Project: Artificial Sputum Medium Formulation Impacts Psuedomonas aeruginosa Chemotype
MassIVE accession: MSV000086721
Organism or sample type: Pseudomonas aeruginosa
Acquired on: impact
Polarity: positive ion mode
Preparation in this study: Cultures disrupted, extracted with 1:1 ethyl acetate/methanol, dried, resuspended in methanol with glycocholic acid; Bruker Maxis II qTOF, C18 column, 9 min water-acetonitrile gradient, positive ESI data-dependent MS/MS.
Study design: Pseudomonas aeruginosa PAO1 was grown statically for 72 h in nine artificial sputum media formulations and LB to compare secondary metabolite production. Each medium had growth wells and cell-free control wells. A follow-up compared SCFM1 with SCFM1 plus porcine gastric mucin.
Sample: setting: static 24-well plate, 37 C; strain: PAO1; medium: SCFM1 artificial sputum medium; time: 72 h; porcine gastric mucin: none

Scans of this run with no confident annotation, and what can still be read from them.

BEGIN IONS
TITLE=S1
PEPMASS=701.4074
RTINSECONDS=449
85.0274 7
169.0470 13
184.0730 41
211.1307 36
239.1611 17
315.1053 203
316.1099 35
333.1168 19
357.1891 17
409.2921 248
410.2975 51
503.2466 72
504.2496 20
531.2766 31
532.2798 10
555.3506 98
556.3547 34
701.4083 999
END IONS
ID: [M+Na]+ of C34H62O13; a weak lead is CCCCCCCCCC(CC(=O)O)OC(=O)CC(CCCCCCC)OC1OC(C)C(O)C(O)C1OC1OC(C)C(O)C(O)C1O or something close to it. Likely class: Fatty Acyls. Confidence 0.52.
Chance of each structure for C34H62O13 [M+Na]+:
  0.38 CCCCCCCCCC(CC(=O)O)OC(=O)CC(CCCCCCC)OC1OC(C)C(O)C(O)C1OC1OC(C)C(O)C(O)C1O
  0.62 not listed

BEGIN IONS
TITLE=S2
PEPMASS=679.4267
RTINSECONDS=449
85.0280 148 C4H5O2+
111.0438 234 C6H7O2+
129.0541 522 C6H9O3+
135.1163 155 C10H15+
147.0643 582 C6H11O4+
153.0536 292 C8H9O3+
153.1273 786 C10H17O+
163.1472 346 C12H19+
171.0642 205 C8H11O4+
171.1371 679 C10H19O2+
181.1586 713 C12H21O+
199.1685 843 C12H23O2+
201.0754 140 C9H13O5+
217.1801 160 C12H25O3+
239.0915 684 C12H15O5+
257.1015 224 C12H17O6+
275.1125 502 C12H19O7+
293.1228 999 C12H21O8+
END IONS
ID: [M+H]+ of C34H62O13; a weak lead is CCCCCCCCCC(CC(=O)OC(CCCCCCC)CC(=O)O)OC1OC(C)C(O)C(O)C1OC1OC(C)C(O)C(O)C1O or something close to it. Likely class: Fatty Acyls. Confidence 0.52.
Chance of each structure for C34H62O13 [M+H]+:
  0.18 CCCCCCCCCC(CC(=O)OC(CCCCCCC)CC(=O)O)OC1OC(C)C(O)C(O)C1OC1OC(C)C(O)C(O)C1O
  0.14 CCCCCCCCCC(CC(=O)O)OC(=O)CC(CCCCCCC)OC1OC(C)C(O)C(O)C1OC1OC(C)C(O)C(O)C1O
  0.68 not listed

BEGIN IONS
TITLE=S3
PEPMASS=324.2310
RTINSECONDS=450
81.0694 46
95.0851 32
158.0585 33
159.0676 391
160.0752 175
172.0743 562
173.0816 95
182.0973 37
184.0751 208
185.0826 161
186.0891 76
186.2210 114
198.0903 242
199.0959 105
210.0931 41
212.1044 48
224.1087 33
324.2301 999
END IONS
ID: Ranked ion formulas (unconfirmed): C22H30NO+, score 0.83. Top candidate: [M+H]+ of C22H29NO. If C22H30NO+: assigned ions: 212.1044 C14H14NO+, 198.0903 C13H12NO+, 186.0891 C12H12NO+, 184.0751 C12H10NO+, 172.0743 C11H10NO+, 160.0752 C10H10NO+, 158.0585 C10H8NO+, 95.0851 C7H11+, 81.0694 C6H9+. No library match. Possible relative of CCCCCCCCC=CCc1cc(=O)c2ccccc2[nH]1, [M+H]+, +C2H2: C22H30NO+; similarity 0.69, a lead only.

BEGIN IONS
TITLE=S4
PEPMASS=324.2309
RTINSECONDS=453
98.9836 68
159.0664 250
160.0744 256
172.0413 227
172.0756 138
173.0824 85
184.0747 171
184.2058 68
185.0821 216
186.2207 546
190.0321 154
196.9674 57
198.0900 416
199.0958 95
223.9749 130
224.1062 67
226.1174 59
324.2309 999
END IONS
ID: Ranked ion formulas (unconfirmed): C22H30NO+, score 0.72. Top candidate: [M+H]+ of C22H29NO. If C22H30NO+: peaks explained: 224.1062 C15H14NO+, 198.0900 C13H12NO+, 184.0747 C12H10NO+, 172.0756 C11H10NO+, 160.0744 C10H10NO+. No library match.

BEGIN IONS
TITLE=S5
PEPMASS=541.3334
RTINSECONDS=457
169.0463 44 C6H10NaO4+
184.0705 34
187.0560 71 C6H12NaO5+
211.1283 35 C10H20NaO3+
225.1472 105 C13H21O3+
226.1443 43
256.1703 34
270.1857 45
283.1540 29 C15H23O5+
292.1105 34
357.1787 31
371.2052 79
395.2760 241
396.2777 113
423.1723 56
484.1456 28
525.3018 29 C26H46NaO9+ loss of CH4
541.3331 999 C27H50NaO9+ (precursor)
END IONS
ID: Best ion formula, uncertain: C27H50NaO9+. This scan alone may not settle the call. Confidence 0.75.
Chance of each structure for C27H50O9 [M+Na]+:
  0.07 CCCCCCCC(COC1OC(C)C(O)C(O)C1O)CC(=O)OC(CCCCCCC)CC(=O)O
  0.03 CCCCCCCC(CC(=O)OC(CCCCCCC)CC(=O)O)OCC1OC(C)C(O)C(O)C1O
  0.03 CCCCCCCCC(CC(=O)OC(CCCCCCC)CC(=O)O)OC1OC(C)C(O)C(O)C1O
  0.87 not listed

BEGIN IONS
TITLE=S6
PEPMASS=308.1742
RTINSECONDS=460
159.0673 999
160.0735 124
163.1002 123
165.0652 67
166.0745 72
172.0746 101 C11H10NO+
173.0824 467
178.0756 59
186.0883 78 C12H12NO+
188.1061 154 C12H14NO+
189.1145 257
221.1284 213
227.1287 63
233.1311 76 C18H17+ loss of CH5N3O
235.1442 109 C18H19+ loss of CH3N3O
241.1264 70
255.1251 173
308.1767 131 C19H22N3O+ (precursor)
END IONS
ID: Best ion formula, uncertain: C19H22N3O+. This scan alone may not settle the call. Confidence 0.82.

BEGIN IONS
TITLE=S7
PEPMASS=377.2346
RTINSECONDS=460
71.0883 55
73.0269 211 C3H5O2+
77.0052 77 C2H5OS+
86.9911 51 C3H3OS+
87.0434 323 C4H7O2+
91.0520 49 C7H7+
104.9991 676 C3H5O2S+
106.0027 51
119.0155 999 C4H7O2S+
120.0160 67
121.0187 47
136.1161 40
155.1111 57
175.0718 40
182.1193 53
273.1016 69
287.0861 39
377.2304 44 C19H37O5S+ (precursor)
END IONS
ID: C19H37O5S+; most likely C19H36O5S as [M+H]+. No structure assigned. Confidence 0.87.

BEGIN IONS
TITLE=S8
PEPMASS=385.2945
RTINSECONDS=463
81.0687 312 C6H9+
93.0683 81 C7H9+
95.0840 216 C7H11+
97.0634 64 C6H9O+
107.0852 104 C8H11+
119.0852 119 C9H11+
121.1002 85 C9H13+
123.0793 89 C8H11O+
135.1160 803 C10H15+
137.1323 999 C10H17+
153.1269 839 C10H17O+
155.1492 70
161.1335 348
162.1357 55
171.1380 212 C10H19O2+
179.1440 284
189.1466 59 C10H21O3+
385.2987 65
END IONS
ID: Best ion formula, uncertain: C22H41O5+. Confidence 0.72.

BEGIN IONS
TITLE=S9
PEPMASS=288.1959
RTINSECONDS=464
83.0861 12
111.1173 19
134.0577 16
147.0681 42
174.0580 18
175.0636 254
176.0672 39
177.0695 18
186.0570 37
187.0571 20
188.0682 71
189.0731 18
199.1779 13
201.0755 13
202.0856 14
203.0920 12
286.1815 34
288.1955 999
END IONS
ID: Composition C18H26NO2+; not identified further.

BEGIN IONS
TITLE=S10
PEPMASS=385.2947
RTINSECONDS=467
67.0544 130 C5H7+
69.0700 140 C5H9+
81.0691 398 C6H9+
95.0847 569 C7H11+
97.0633 146 C6H9O+
105.0687 127 C8H9+
107.0837 108 C8H11+
119.0865 118 C9H11+
123.0789 150 C8H11O+
133.1011 231 C10H13+
135.1164 609 C10H15+
137.1321 999 C10H17+
138.1362 119
153.1279 836 C10H17O+
154.1333 123
161.1319 709 C12H17+
162.1360 121
179.1420 301 C12H19O+
END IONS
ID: Best ion formula, uncertain: C22H41O5+. Confidence 0.72.

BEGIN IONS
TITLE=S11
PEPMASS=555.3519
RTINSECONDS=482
169.0479 71 C8H9O4+
211.1310 117
212.1327 31
239.1605 81
240.1614 23
260.1637 112
270.1879 35
286.1808 23
357.1913 133 C18H29O7+
385.2193 82
386.2239 39
409.2923 240
410.2931 93
429.2570 30
537.3472 51
540.3730 43
553.3411 29
555.3486 999 C28H52NaO9+ (precursor)
END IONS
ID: [M+Na]+ of C28H52O9; a weak lead is CCCCCCCCCC(CC(=O)O)OC(=O)CC(CCCCCCC)OC1OC(C)C(O)C(O)C1O or something close to it. Likely class: Fatty Acyls. Confidence 0.51.
Chance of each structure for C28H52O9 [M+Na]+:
  0.40 CCCCCCCCCC(CC(=O)O)OC(=O)CC(CCCCCCC)OC1OC(C)C(O)C(O)C1O
  0.15 CCCCCCCCCC(CC(=O)OC(CCCCCCC)CC(=O)O)OC1OC(C)C(O)C(O)C1O
  0.45 not listed

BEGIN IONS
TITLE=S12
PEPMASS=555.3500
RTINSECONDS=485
169.0479 39 C8H9O4+
187.0567 42 C6H12NaO5+
211.1292 203
212.1333 17
239.1619 64
260.1668 18
268.1714 14
270.1848 11
357.1881 153
358.1936 36
385.2200 74
386.2206 15
409.2924 270
410.2962 68
411.2072 14
411.2986 12
537.3498 17
555.3500 999 C28H52NaO9+ (precursor)
END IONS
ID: [M+Na]+ of C28H52O9; a weak lead is CCCCCCCCCC(CC(=O)O)OC(=O)CC(CCCCCCC)OC1OC(C)C(O)C(O)C1O or something close to it. Likely class: Fatty Acyls. Confidence 0.52.
Chance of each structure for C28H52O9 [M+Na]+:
  0.40 CCCCCCCCCC(CC(=O)O)OC(=O)CC(CCCCCCC)OC1OC(C)C(O)C(O)C1O
  0.15 CCCCCCCCCC(CC(=O)OC(CCCCCCC)CC(=O)O)OC1OC(C)C(O)C(O)C1O
  0.45 not listed

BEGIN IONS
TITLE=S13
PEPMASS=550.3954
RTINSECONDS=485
71.0471 132 C4H7O+
85.0292 103 C4H5O2+
95.0862 96 C7H11+
97.0650 113 C6H9O+
129.0532 240 C6H9O3+
135.1166 350 C10H15+
147.0656 171 C6H11O4+
153.1269 999 C10H17O+
154.1334 105
163.1470 578 C12H19+
164.1551 90
171.1361 706 C10H19O2+
172.1414 119
181.1575 824 C12H21O+
182.1616 84
199.1677 794 C12H23O2+
217.1772 152 C12H25O3+
535.3357 100
END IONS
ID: C28H56NO9+; most likely C28H52O9 as [M+NH4]+. No structure assigned. Likely class: Fatty Acyls. Confidence 0.98.
Chance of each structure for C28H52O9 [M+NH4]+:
  0.30 CCCCCCCCCC(CC(=O)O)OC(=O)CC(CCCCCCC)OC1OC(C)C(O)C(O)C1O
  0.24 CCCCCCCCCC(CC(=O)OC(CCCCCCC)CC(=O)O)OC1OC(C)C(O)C(O)C1O
  0.46 not listed

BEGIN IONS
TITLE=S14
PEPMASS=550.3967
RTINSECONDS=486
71.0493 68 C4H7O+
85.0274 95 C4H5O2+
115.0744 110 C6H11O2+
125.0970 82 C8H13O+
129.0526 143 C6H9O3+
135.1162 350 C10H15+
136.1210 127
153.1264 999 C10H17O+
154.1306 122
163.1479 543 C12H19+
171.1373 697 C10H19O2+
181.1591 584 C12H21O+
182.1608 180
189.1476 68 C10H21O3+
199.1690 546 C12H23O2+
200.1751 117
217.1792 70 C12H25O3+
288.1960 66 C18H26NO2+
END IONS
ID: C28H56NO9+; most likely C28H52O9 as [M+NH4]+. No structure assigned. Likely class: Fatty Acyls. Confidence 0.98.
Chance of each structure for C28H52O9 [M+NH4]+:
  0.30 CCCCCCCCCC(CC(=O)O)OC(=O)CC(CCCCCCC)OC1OC(C)C(O)C(O)C1O
  0.24 CCCCCCCCCC(CC(=O)OC(CCCCCCC)CC(=O)O)OC1OC(C)C(O)C(O)C1O
  0.46 not listed

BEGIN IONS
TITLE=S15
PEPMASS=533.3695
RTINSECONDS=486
97.0639 63 C6H9O+
97.1000 85 C7H13+
107.0844 76 C8H11+
109.1014 87 C8H13+
111.1157 103 C8H15+
115.0752 70 C6H11O2+
125.0969 76 C8H13O+
135.1157 377 C10H15+
136.1205 68
153.1275 954 C10H17O+
154.1307 172
163.1478 529 C12H19+
164.1507 79
171.1370 529 C10H19O2+
181.1578 999 C12H21O+
182.1599 76
199.1686 593 C12H23O2+
200.1727 86
END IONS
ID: [M+H]+ of C28H52O9; a weak lead is CCCCCCCCCC(CC(=O)OC(CCCCCCC)CC(=O)O)OC1OC(C)C(O)C(O)C1O or something close to it. Likely class: Fatty Acyls. Confidence 0.53.
Chance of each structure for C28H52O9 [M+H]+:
  0.26 CCCCCCCCCC(CC(=O)OC(CCCCCCC)CC(=O)O)OC1OC(C)C(O)C(O)C1O
  0.18 CCCCCCCCCC(CC(=O)O)OC(=O)CC(CCCCCCC)OC1OC(C)C(O)C(O)C1O
  0.56 not listed

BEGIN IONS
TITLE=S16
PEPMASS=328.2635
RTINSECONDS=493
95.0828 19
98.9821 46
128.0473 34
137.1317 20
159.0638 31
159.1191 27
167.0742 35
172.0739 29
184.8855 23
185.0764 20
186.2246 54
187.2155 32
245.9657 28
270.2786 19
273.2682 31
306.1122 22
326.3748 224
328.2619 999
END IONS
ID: Best ion formula, uncertain: C22H34NO+. This scan alone may not settle the call.

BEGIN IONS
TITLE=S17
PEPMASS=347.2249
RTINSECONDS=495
71.0873 44
73.0273 107 C3H5O2+
87.0236 56
89.0044 999 C3H5OS+
91.0041 60
97.1014 52 C7H13+
105.0002 135 C3H5O2S+
106.9975 36
113.0641 52
114.0304 39
115.0232 120
119.0144 78 C4H7O2S+
133.0312 487 C5H9O2S+
143.0163 785 C6H7O2S+
144.0195 96
145.0130 41
161.0256 147 C6H9O3S+
218.0856 41
END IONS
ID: [M+H]+ of C18H34O4S; a weak lead is 3-(3-dodecoxy-3-oxopropyl)sulfanylpropanoic acid, CCCCCCCCCCCCOC(=O)CCSCCC(=O)O or something close to it. Confidence 0.58.
Chance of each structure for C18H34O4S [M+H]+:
  0.58 3-(3-dodecoxy-3-oxopropyl)sulfanylpropanoic acid, CCCCCCCCCCCCOC(=O)CCSCCC(=O)O
  0.42 not listed

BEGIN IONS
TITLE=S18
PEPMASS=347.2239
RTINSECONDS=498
61.0095 32
71.0854 53 C5H11+
73.0275 90 C3H5O2+
85.1006 31
89.0047 922 C3H5OS+
90.0062 55
91.0015 83 C2H3O4+
104.9995 257 C3H5O2S+
115.0208 196 C5H7OS+
116.0229 30
119.0194 48
133.0307 297 C5H9O2S+
134.0326 34
135.0299 27
143.0152 999 C6H7O2S+
144.0180 60
145.0117 41
161.0256 194 C6H9O3S+
END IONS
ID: [M+H]+ of C18H34O4S; a weak lead is 3-(3-dodecoxy-3-oxopropyl)sulfanylpropanoic acid, CCCCCCCCCCCCOC(=O)CCSCCC(=O)O or something close to it. Confidence 0.59.
Chance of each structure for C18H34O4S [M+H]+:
  0.59 3-(3-dodecoxy-3-oxopropyl)sulfanylpropanoic acid, CCCCCCCCCCCCOC(=O)CCSCCC(=O)O
  0.41 not listed

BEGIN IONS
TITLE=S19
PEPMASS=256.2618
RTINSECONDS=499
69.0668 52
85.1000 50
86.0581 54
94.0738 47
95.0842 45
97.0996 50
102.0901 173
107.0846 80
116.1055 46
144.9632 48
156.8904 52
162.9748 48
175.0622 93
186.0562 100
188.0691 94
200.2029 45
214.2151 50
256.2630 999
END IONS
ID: C16H34NO+; most likely C16H33NO as [M+H]+. No structure assigned.

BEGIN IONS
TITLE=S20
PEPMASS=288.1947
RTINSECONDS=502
146.0684 13
147.0645 39
158.0583 13 C10H8NO+
159.0701 25
174.0546 17 C10H8NO2+
175.0196 16
175.0624 171
176.0648 47
186.0577 20
187.0575 46
188.0703 108 C11H10NO2+
189.0734 17
202.0870 24 C12H12NO2+ loss of C6H14
210.0785 13
222.1185 13
264.1656 17
286.1777 52
288.1945 999 C18H26NO2+ (precursor)
END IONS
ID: Composition C18H26NO2+; not identified further. This scan alone may not settle the call. Confidence 0.94.

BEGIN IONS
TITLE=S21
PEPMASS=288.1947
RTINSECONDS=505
112.0849 15
131.0683 14
144.9918 18
147.0693 25
148.0732 31 C9H10NO+
159.0687 67
172.0750 46 C11H10NO+
175.0176 23
175.0622 263
176.0668 60
186.0901 17 C12H12NO+
187.0578 49
188.0713 63 C11H10NO2+
190.0786 14
201.0752 15
232.0603 14
286.1793 32
288.1947 999 C18H26NO2+ (precursor)
END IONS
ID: Composition C18H26NO2+; not identified further. This scan alone may not settle the call. Confidence 0.96.

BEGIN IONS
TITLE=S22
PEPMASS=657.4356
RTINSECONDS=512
149.0591 74 C9H9O2+
163.1123 106 C11H15O+
219.1735 92 C15H23O+
259.1706 46
267.1224 726 C14H19O5+
268.1274 128
323.1846 999 C18H27O5+
324.1874 145
379.2517 48
415.1742 240 C23H27O7+
416.1781 74
433.1862 192 C23H29O8+
434.1907 69
471.2371 176 C27H35O7+
472.2431 44
489.2451 95 C27H37O8+
527.2988 212 C31H43O7+
528.3046 57
END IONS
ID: [M+H]+ of C39H60O8; best candidate, uncertain: CC(C)(C)c1cc(CCC(=O)OCC(CO)(CO)COC(=O)CCc2cc(C(C)(C)C)c(O)c(C(C)(C)C)c2)cc(C(C)(C)C)c1O. Likely class: Benzene and substituted derivatives. Confidence 0.65.
Chance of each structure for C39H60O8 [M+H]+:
  0.65 CC(C)(C)c1cc(CCC(=O)OCC(CO)(CO)COC(=O)CCc2cc(C(C)(C)C)c(O)c(C(C)(C)C)c2)cc(C(C)(C)C)c1O
  0.07 CC(C)(C)c1cc(CCC(=O)OCC(C)(COC(=O)CCc2cc(C(C)(C)C)c(O)c(C(C)(C)C)c2)C(O)O)cc(C(C)(C)C)c1O
  0.28 not listed

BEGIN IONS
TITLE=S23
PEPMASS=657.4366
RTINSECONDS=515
149.0570 115 C9H9O2+
163.1094 86 C11H15O+
205.1210 69 C13H17O2+
219.1721 161 C15H23O+
259.1687 198 C17H23O2+
260.1736 61
267.1223 969 C14H19O5+
268.1235 79
323.1843 999 C18H27O5+
324.1893 181
415.1761 269 C23H27O7+
416.1801 125
433.1870 102 C23H29O8+
434.1922 59
471.2384 250 C27H35O7+
472.2488 70
490.2532 75
527.2946 212 C31H43O7+
END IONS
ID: [M+H]+ of C39H60O8; best candidate, uncertain: CC(C)(C)c1cc(CCC(=O)OCC(CO)(CO)COC(=O)CCc2cc(C(C)(C)C)c(O)c(C(C)(C)C)c2)cc(C(C)(C)C)c1O. Likely class: Benzene and substituted derivatives. Confidence 0.62.
Chance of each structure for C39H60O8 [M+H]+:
  0.62 CC(C)(C)c1cc(CCC(=O)OCC(CO)(CO)COC(=O)CCc2cc(C(C)(C)C)c(O)c(C(C)(C)C)c2)cc(C(C)(C)C)c1O
  0.07 CC(C)(C)c1cc(CCC(=O)OCC(C)(COC(=O)CCc2cc(C(C)(C)C)c(O)c(C(C)(C)C)c2)C(O)O)cc(C(C)(C)C)c1O
  0.31 not listed

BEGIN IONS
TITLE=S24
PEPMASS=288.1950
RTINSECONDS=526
93.0566 17
142.0534 26
147.0658 18
158.0624 15
159.0673 44
160.0759 15 C10H10NO+
162.0560 26
175.0619 213
176.0645 106
186.0566 66
188.0690 67 C11H10NO2+
189.0750 42
200.1096 15
202.0810 16
230.1185 22 C14H16NO2+ loss of C4H10
232.0609 42
286.1852 34
288.1953 999 C18H26NO2+ (precursor)
END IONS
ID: Composition C18H26NO2+; not identified further. This scan alone may not settle the call. Confidence 0.96.

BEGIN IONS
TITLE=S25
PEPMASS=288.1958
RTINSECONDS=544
98.1047 18
104.9924 14
117.0680 16 C9H9+
133.0553 18
146.0584 29 C9H8NO+
159.0658 25
161.0753 18
162.0518 19
166.0568 18
175.0614 243
176.0586 15
186.0522 15
187.0563 25
189.0775 26
201.1110 14
202.0831 22 C12H12NO2+ loss of C6H14
204.0992 27 C12H14NO2+ loss of C6H12
288.1953 999 C18H26NO2+ (precursor)
END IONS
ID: Best ion formula, uncertain: C18H26NO2+. Likely class: Quinolines and derivatives. Confidence 0.76.
